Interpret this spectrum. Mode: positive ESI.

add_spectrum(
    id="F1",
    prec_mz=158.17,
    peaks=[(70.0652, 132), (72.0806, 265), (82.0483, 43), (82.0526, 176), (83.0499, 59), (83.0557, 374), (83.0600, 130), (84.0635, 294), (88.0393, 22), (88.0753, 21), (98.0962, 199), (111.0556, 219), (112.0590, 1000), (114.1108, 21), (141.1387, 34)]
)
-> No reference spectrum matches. No confident formula. RT 608 s.

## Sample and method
Species: Homo sapiens
Instrument: Q Exactive
Run details: clinical group: resistant hypertension patients; method: pHILIC, Q Exactive, positive mode MS/MS; smoking: NonSmoker; extract: chloroform/methanol/water (1:3:1); material: urine
Data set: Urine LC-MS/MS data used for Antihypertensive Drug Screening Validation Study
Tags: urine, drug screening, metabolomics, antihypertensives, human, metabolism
